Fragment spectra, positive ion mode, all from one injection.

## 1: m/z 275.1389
strong (>30%): 154.123 [C9H16NO+] 159.092 [C10H11N2+] 172.133 202.086 [C12H12NO2+ loss of C3H7NO]
medium (5-30%): 81.070 [C6H9+] 84.081 [C5H10N+] 101.060 [C5H9O2+] 109.101 [C8H13+] 112.076 [C6H10NO+] 116.071 [C5H10NO2+] 130.065 [C9H8N+] 130.086 [C6H12NO2+] 133.101 [C10H13+] 137.096 [C9H13O+] 140.071 [C7H10NO2+] 146.060 [C9H8NO+] 175.112 [C12H15O+] 184.076 [C12H10NO+ loss of C3H9NO2] 188.071 [C11H10NO2+ loss of C4H9NO] 197.129 215.139 216.074 221.118 [C13H17O3+ loss of C2H2N2] 231.178 239.183 257.129 [C15H17N2O2+ loss of H2O] 258.081 275.140 [C15H19N2O3+ precursor]
Assignment: Ion C15H19N2O3+, likely [M+H]+ of C15H18N2O3; structure open. Observed at 131 s.

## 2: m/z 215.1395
strong (>30%): 116.071 [C5H10NO2+ loss of C5H9NO] 198.076
medium (5-30%): 215.140 [C10H19N2O3+ precursor]
Assignment: Tentatively Valylproline, CC(C)C(N)C(=O)N1CCCC1C(=O)O or a related isomer (C10H18N2O3, [M+H]+). Likely class: Carboxylic acids and derivatives. Observed at 46 s.

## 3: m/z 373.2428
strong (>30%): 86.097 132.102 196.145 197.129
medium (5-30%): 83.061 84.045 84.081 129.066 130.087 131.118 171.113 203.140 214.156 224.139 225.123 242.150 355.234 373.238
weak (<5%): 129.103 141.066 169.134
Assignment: By mass alone: 171.113 C8H15N2O2+, 132.102 C6H14NO2+, 131.118 C6H15N2O+, 130.087 C6H12NO2+, 129.066 C5H9N2O2+, 86.097 C5H12N+, 84.081 C5H10N+, 84.045 C4H6NO+, 83.061 C4H7N2+. Commonly read as 86.097 (leucine or isoleucine immonium), 84.081 (lysine or pipecolate immonium), 84.045 (glutamate or glutamine fragment), though other structures fit. Observed at 129 s.

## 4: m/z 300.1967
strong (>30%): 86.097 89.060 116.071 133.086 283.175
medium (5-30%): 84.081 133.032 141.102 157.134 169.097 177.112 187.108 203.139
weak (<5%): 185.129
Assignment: By mass alone: 116.071 C5H10NO2+, 89.060 C4H9O2+, 86.097 C5H12N+, 84.081 C5H10N+. Commonly read as 89.060 (polyethylene glycol unit), 86.097 (leucine or isoleucine immonium), though other structures fit. Observed at 123 s.

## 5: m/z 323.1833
strong (>30%): 127.087 [C6H11N2O+] 264.135 [C13H18N3O3+ loss of CH5N3]
medium (5-30%): 84.081 [C5H10N+] 150.055 [C8H8NO2+] 176.071 [C10H10NO2+] 219.077 [C11H11N2O3+] 238.156 [C12H20N3O2+ loss of C2H3N3O] 323.186 [C14H23N6O3+ precursor]
weak (<5%): 101.108 [C5H13N2+]
Assignment: Ion formula probably C14H23N6O3+. Observed at 45 s.

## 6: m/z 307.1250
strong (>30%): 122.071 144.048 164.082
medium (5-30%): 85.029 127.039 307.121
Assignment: By mass alone: 127.039 C6H7O3+, 85.029 C4H5O2+. Observed at 44 s.

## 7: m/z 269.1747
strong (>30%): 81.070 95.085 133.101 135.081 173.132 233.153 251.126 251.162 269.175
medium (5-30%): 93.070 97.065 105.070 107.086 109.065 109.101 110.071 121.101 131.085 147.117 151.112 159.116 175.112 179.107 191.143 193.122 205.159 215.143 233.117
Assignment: Precursor loses 2 H2O to 233.153, 3 H2O to 215.143, CH2O2 + H2O to 205.159. By mass alone: 151.112 C10H15O+, 147.117 C11H15+, 135.081 C9H11O+, 133.101 C10H13+, 110.071 C5H8N3+, 109.101 C8H13+, 109.065 C7H9O+, 107.086 C8H11+, 105.070 C8H9+, 97.065 C6H9O+, 95.085 C7H11+, 93.070 C7H9+, 81.070 C6H9+. Commonly read as 110.071 (histidine immonium), though other structures fit. Observed at 131 s.

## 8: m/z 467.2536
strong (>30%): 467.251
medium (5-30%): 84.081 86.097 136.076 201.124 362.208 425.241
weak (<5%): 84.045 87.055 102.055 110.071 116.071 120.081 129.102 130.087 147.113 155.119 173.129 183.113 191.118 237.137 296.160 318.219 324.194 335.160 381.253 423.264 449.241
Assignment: Precursor loses CO2 to 423.264, C3H2O3 to 381.253. By mass alone: 155.119 C8H15N2O+, 147.113 C6H15N2O2+, 136.076 C8H10NO+, 130.087 C6H12NO2+, 129.102 C6H13N2O+, 120.081 C8H10N+, 116.071 C5H10NO2+, 110.071 C5H8N3+, 102.055 C4H8NO2+, 87.055 C3H7N2O+, 86.097 C5H12N+, 84.081 C5H10N+, 84.045 C4H6NO+. Commonly read as 136.076 (tyrosine immonium), 120.081 (phenylalanine immonium), 110.071 (histidine immonium), though other structures fit. Observed at 124 s.

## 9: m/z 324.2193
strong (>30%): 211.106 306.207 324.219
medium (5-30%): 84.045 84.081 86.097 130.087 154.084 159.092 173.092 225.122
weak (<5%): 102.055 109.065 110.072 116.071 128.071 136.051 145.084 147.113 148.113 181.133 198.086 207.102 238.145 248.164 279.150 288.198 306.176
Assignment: By mass alone: 159.092 C10H11N2+, 148.113 C10H14N+, 116.071 C5H10NO2+, 110.072 C5H8N3+, 109.065 C7H9O+, 102.055 C4H8NO2+, 86.097 C5H12N+, 84.081 C5H10N+, 84.045 C4H6NO+. Commonly read as 86.097 (leucine or isoleucine immonium), 84.081 (lysine or pipecolate immonium), though other structures fit. Observed at 125 s.

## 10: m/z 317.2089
strong (>30%): 84.081 [C5H10N+] 128.071 [C6H10NO2+] 130.086 [C6H12NO2+] 203.103 [C8H15N2O4+] 317.208 [C15H29N2O5+ precursor]
medium (5-30%): 82.065 [C5H8N+] 86.097 [C5H12N+] 98.097 [C6H12N+] 110.071 142.087 [C7H12NO2+] 147.114 [C6H15N2O2+] 186.077 [C8H12NO4+] 271.204
weak (<5%): 299.199
Assignment: Ion C15H29N2O5+, likely [M+H]+ of C15H28N2O5; structure open. Likely class: Carboxylic acids and derivatives. Observed at 119 s.

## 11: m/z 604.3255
strong (>30%): 84.081 [C5H10N+] 150.092 [C9H12NO+] 206.118 [C12H16NO2+] 454.271 [C26H36N3O4+] 520.282 [C30H38N3O5+ loss of CH8O4] 604.327 [C31H46N3O9+ precursor]
medium (5-30%): 84.045 [C4H6NO+] 86.097 [C5H12N+] 101.071 [C4H9N2O+] 107.049 [C7H7O+] 162.092 [C10H12NO+] 170.092 [C7H12N3O2+] 180.102 [C10H14NO2+] 198.112 [C10H16NO3+] 216.124 [C10H18NO4+] 218.096 [C16H12N+] 220.134 [C13H18NO2+] 246.090 263.175 [C15H23N2O2+] 275.177 289.192 [C17H25N2O2+] 366.218 [C22H28N3O2+] 374.151 442.269 [C25H36N3O4+] 532.279 [C28H40N2O8+•] 550.290 [C31H40N3O6+ loss of 3 H2O] 568.304 [C31H42N3O7+ loss of 2 H2O] 586.314 [C31H44N3O8+ loss of H2O]
Assignment: Ion formula probably C31H46N3O9+. Observed at 130 s.
Chance of each structure for C31H45N3O9 [M+H]+: O=C(CCc1ccc(O)cc1)NCCCN(CCCCNCC(=O)C(O)C(O)C(O)CO)C(=O)CCc1ccc(O)cc1 (in silico) 14% | not listed 86%

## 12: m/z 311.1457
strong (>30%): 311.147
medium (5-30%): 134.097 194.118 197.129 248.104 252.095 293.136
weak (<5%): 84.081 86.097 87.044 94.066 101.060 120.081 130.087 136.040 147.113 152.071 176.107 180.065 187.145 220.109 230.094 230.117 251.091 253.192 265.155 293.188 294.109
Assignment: Precursor loses H2O to 293.136. By mass alone: 147.113 C6H15N2O2+, 130.087 C6H12NO2+, 101.060 C5H9O2+, 94.066 C6H8N+, 87.044 C4H7O2+, 86.097 C5H12N+, 84.081 C5H10N+. Commonly read as 84.081 (lysine or pipecolate immonium), though other structures fit. Observed at 129 s.

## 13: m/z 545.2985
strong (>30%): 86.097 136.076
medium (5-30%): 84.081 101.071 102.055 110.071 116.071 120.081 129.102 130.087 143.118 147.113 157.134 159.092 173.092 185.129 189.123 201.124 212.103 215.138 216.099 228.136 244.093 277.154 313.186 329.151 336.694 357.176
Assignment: By mass alone: 173.092 C7H13N2O3+, 159.092 C10H11N2+, 157.134 C8H17N2O+, 147.113 C6H15N2O2+, 143.118 C7H15N2O+, 136.076 C8H10NO+, 130.087 C6H12NO2+, 129.102 C6H13N2O+, 120.081 C8H10N+, 116.071 C5H10NO2+, 110.071 C5H8N3+, 102.055 C4H8NO2+, 101.071 C4H9N2O+, 86.097 C5H12N+, 84.081 C5H10N+. Commonly read as 136.076 (tyrosine immonium), 120.081 (phenylalanine immonium), 110.071 (histidine immonium), though other structures fit. Observed at 128 s.

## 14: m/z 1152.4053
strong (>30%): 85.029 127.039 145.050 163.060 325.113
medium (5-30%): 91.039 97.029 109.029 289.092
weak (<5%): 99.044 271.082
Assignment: By mass alone: 163.060 C6H11O5+, 145.050 C6H9O4+, 127.039 C6H7O3+, 109.029 C6H5O2+, 97.029 C5H5O2+, 91.039 C3H7O3+, 85.029 C4H5O2+. Commonly read as 163.060 (hexose oxonium), though other structures fit. Observed at 48 s.

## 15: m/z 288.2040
strong (>30%): 175.119 [C6H15N4O2+] 288.205 [C12H26N5O3+ precursor]
medium (5-30%): 84.081 [C5H10N+] 85.029 [C4H5O2+] 86.097 [C5H12N+] 109.029 [C6H5O2+] 114.092 [C6H12NO+] 116.071 [C5H10NO2+] 127.040 [C6H7O3+] 129.103 [C6H13N2O+] 130.087 [C6H12NO2+] 130.097 [C5H12N3O+] 147.113 [C6H15N2O2+] 152.071 [C8H10NO2+] 156.114 [C7H14N3O+] 157.109 [C6H13N4O+] 158.093 [C6H12N3O2+] 166.048 253.167 [C12H21N4O2+ loss of H2O + NH3] 271.178 [C12H23N4O3+ loss of NH3]
weak (<5%): 84.044 [C4H6NO+] 112.087 [C5H10N3+] 187.062
Assignment: [M+H]+ of C12H25N5O3; probably isoleucylarginine, CCC(C)C(N)C(=O)NC(CCCN=C(N)N)C(=O)O or a near isomer. Likely class: Carboxylic acids and derivatives. Observed at 45 s.
Chance of each structure for C12H25N5O3 [M+H]+: LR dipeptide, CC(C)CC(N)C(=O)NC(CCCN=C(N)N)C(=O)O 24% | isoleucylarginine, CCC(C)C(N)C(=O)NC(CCCN=C(N)N)C(=O)O 13% | not listed 63%

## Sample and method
Organism or sample type: Mus musculus
Instrument: Q Exactive
Preparation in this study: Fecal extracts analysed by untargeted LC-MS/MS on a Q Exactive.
Medium: normal chow diet
Material: feces
Treatment: BSH inactive (BSH-)
Data set: BSH diet mouse fecal QE
Keywords: bile, bile salt hydrolase, diet, fecal
Accession: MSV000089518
